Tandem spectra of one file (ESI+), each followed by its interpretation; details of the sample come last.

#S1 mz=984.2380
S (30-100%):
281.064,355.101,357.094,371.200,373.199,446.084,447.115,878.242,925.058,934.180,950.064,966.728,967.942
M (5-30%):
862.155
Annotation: Likely siloxane background ion. This scan alone may not settle the call. Confidence 0.93. Elutes at 21.8 min.

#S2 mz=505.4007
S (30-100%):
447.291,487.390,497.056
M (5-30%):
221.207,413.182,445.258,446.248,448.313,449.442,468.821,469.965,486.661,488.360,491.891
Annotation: Ion formula probably C30H53N2O4+. This scan alone may not settle the call. Elutes at 20.8 min.

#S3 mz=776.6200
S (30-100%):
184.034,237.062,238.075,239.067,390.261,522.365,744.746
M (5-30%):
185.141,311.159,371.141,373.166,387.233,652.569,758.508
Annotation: Ion formula probably C43H87NO8P+. This scan alone may not settle the call. Elutes at 20.9 min.

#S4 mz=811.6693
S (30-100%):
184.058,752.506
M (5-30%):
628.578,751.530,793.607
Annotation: Ion formula probably C47H92N2O6P+. This scan alone may not settle the call. Some main peaks are unassigned, so the spectrum may be mixed. Elutes at 22.0 min.

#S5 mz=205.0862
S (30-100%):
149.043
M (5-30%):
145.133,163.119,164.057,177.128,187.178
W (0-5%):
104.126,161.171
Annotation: Ion formula probably C12H13O3+. This scan alone may not settle the call. Some main peaks are unassigned, so the spectrum may be mixed. Elutes at 20.8 min.

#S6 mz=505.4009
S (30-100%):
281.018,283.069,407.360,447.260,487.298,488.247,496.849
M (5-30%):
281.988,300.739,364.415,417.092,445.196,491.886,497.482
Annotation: Ion formula probably C30H53N2O4+. This scan alone may not settle the call. Elutes at 22.0 min.

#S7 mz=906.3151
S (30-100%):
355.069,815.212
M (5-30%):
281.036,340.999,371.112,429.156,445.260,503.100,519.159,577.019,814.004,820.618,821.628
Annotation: Likely siloxane background ion. This scan alone may not settle the call. Confidence 0.93. Elutes at 21.3 min.

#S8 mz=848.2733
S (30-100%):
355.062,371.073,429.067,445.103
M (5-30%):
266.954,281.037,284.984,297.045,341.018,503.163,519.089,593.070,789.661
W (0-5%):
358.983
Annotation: Likely siloxane background ion. This scan alone may not settle the call. Confidence 0.93. Elutes at 21.2 min.

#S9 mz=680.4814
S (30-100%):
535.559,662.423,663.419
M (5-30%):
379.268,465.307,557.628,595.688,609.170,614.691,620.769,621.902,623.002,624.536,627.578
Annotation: Ion formula probably C42H67NO4P+. This ion alone may not settle the call. Elutes at 21.0 min.

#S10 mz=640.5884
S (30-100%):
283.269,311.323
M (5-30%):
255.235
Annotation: Ion formula probably C39H78NO5+. Some main peaks are unassigned, so the spectrum may be mixed. Elutes at 21.8 min.

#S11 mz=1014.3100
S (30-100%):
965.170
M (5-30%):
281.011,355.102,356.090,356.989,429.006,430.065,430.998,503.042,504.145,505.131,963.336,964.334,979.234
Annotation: Likely siloxane background ion. This scan alone may not settle the call. Confidence 0.85. Elutes at 21.6 min.

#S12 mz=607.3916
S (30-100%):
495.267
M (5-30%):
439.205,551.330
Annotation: Ion C38H56O4P+, likely [M+H]+ of C38H55O4P; structure open. Class: Organic phosphoric acids and derivatives. Confidence 0.88. Elutes at 21.0 min.
Peaks:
m/z 551.330 C34H48O4P+
m/z 495.267 C30H40O4P+
m/z 439.205 C26H32O4P+
Possible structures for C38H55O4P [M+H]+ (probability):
CC(C)(C)c1ccc(OP(=O)(Oc2ccc(C(C)(C)C)cc2C(C)(C)C)Oc2ccc(C(C)(C)C)cc2C(C)(C)C)cc1 (in silico) 16%
(2-tert-butylphenyl) bis(2,4-ditert-butylphenyl) phosphate, CC(C)(C)c1ccc(OP(=O)(Oc2ccccc2C(C)(C)C)Oc2ccc(C(C)(C)C)cc2C(C)(C)C)c(C(C)(C)C)c1 4%
not listed 80%

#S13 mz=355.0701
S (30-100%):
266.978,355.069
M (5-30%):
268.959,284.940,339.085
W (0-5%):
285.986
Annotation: Likely inorganic or metal-containing ion. Confidence 0.65. Elutes at 20.3 min.

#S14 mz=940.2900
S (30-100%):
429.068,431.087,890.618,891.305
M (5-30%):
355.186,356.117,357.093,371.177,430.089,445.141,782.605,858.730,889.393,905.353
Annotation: Likely siloxane background ion. This scan alone may not settle the call. Confidence 0.83. Elutes at 20.4 min.

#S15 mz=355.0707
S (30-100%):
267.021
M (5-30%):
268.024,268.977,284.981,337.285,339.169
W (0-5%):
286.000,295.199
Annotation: Likely siloxane background ion. This scan alone may not settle the call. Confidence 0.93. Elutes at 21.6 min.

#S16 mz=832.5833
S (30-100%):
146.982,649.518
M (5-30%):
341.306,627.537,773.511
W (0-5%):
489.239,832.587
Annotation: A weak lead: PC 38:4, C46H84NO8P, [M+Na]+. Confidence 0.50. Elutes at 20.6 min.
Peaks:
m/z 832.587 C46H84NNaO8P+ (precursor)
m/z 773.511 C43H75NaO8P+
m/z 627.537 C41H71O4+
m/z 489.239 C25H39NaO6P+
m/z 341.306 C21H41O3+
m/z 146.982 C2H5NaO4P+

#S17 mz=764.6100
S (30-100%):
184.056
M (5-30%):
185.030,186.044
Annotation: Ion formula probably C42H85NO8P+. The selected precursor is its M+2 isotope peak. Elutes at 21.8 min.

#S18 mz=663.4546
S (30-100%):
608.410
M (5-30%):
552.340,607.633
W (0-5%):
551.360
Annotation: Composition C42H64O4P+; not identified further. This scan alone may not settle the call. Elutes at 21.1 min.

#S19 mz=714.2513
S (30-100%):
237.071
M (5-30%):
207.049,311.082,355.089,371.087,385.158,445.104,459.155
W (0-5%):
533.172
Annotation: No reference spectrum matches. Tentative formulas, best first: C34H40N3O14+ 0.11. Elutes at 21.2 min.

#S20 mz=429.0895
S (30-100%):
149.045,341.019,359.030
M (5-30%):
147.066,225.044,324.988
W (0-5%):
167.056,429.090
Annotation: Likely siloxane background ion. Confidence 0.95. Elutes at 21.6 min.

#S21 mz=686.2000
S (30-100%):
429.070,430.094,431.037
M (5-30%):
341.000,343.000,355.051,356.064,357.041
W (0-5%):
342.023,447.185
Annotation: Likely siloxane background ion. This scan alone may not settle the call. Confidence 0.93. Elutes at 21.6 min.

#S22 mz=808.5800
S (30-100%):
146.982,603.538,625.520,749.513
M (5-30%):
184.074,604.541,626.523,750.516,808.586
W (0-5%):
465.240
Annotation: Composition C44H84NNaO8P+; not identified further. Class: Glycerophospholipids. Confidence 0.95. Elutes at 20.7 min.
Peaks:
m/z 808.586 C44H84NNaO8P+ (precursor)
m/z 749.513 C41H75NaO8P+
m/z 146.982 C2H5NaO4P+

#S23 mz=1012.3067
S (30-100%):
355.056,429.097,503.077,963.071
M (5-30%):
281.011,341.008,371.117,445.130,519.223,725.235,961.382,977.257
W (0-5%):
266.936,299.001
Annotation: Likely siloxane background ion. This scan alone may not settle the call. Confidence 0.93. Elutes at 21.6 min.

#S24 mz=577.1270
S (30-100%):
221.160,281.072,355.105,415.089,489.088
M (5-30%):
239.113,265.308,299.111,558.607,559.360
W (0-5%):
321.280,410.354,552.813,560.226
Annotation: Likely siloxane background ion. This scan alone may not settle the call. Confidence 0.93. Elutes at 20.4 min.

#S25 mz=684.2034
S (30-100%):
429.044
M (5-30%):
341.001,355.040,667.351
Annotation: Likely siloxane background ion. This scan alone may not settle the call. Confidence 0.93. Elutes at 21.9 min.

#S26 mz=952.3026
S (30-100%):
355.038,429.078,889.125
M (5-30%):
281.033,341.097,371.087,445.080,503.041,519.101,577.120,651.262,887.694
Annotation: Likely siloxane background ion. This scan alone may not settle the call. Confidence 0.93. Elutes at 21.0 min.

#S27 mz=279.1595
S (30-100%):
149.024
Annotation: Ion C16H23O4+, likely [M+H]+ of C16H22O4; structure open. Class: Benzene and substituted derivatives. Confidence 0.78. Elutes at 21.7 min.
Peaks:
m/z 149.024 C8H5O3+
Possible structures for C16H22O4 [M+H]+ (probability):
Dibutyl phthalate, CCCCOC(=O)c1ccccc1C(=O)OCCCC 30%
Octyl hydrogen phthalate, CCCCCCCCOC(=O)c1ccccc1C(=O)O 7%
Diisobutyl phthalate, CC(C)COC(=O)c1ccccc1C(=O)OCC(C)C 7%
not listed 56%

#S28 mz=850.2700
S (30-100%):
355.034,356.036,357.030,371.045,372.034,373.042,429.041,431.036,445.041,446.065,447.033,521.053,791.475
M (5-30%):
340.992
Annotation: Likely siloxane background ion. This scan alone may not settle the call. Confidence 0.93. Elutes at 21.2 min.

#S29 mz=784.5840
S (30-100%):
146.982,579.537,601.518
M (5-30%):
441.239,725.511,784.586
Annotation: Ion formula probably C42H84NNaO8P+. Class: Glycerophospholipids. Confidence 0.63. Elutes at 21.8 min.
Peaks:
m/z 784.586 C42H84NNaO8P+ (precursor)
m/z 725.511 C39H75NaO8P+
m/z 579.537 C37H71O4+
m/z 441.239 C21H39NaO6P+
m/z 146.982 C2H5NaO4P+

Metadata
Organism or sample type: Homo sapiens
Acquired on: LTQ Velos ETD
Clinical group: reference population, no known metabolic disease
Method: LC-MS/MS lipidomics, positive mode
Material: cerebrospinal fluid
Study: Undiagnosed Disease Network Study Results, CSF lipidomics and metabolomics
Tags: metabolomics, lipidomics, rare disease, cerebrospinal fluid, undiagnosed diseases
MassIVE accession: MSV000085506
